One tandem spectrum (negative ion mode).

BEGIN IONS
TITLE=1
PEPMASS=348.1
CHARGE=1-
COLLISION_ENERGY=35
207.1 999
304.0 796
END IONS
Tentatively Ampicillin, CC1(C)SC2C(NC(=O)C(N)c3ccccc3)C(=O)N2C1C(=O)O or a related isomer (C16H19N3O4S, [M-H]-). This scan alone may not settle the call. Confidence 0.56. Retention time: 2808 s.
Possible structures for C16H19N3O4S [M-H]- (probability): Ampicillin, CC1(C)SC2C(NC(=O)C(N)c3ccccc3)C(=O)N2C1C(=O)O 0.56; CC1(C)SC2CN(NC(=O)Cc3ccccc3)C(=O)N2C1C(=O)O 0.06; Penicillin T, CC1(C)SC2C(NC(=O)Cc3ccc(N)cc3)C(=O)N2C1C(=O)O 0.06; cephradine, CC1=C(C(=O)O)N2C(=O)C(NC(=O)C(N)C3=CCC=CC3)C2SC1 0.04; other 0.28

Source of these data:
Listed for the study as a whole: Jatropha curcas, blank sample
Instrument: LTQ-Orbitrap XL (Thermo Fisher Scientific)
This injection: dev stage: stage 1 (female flower-buds); tissue: fruit; isolate: KDRI2022_SE15_JC0001; organism: Jatropha curcas
Study: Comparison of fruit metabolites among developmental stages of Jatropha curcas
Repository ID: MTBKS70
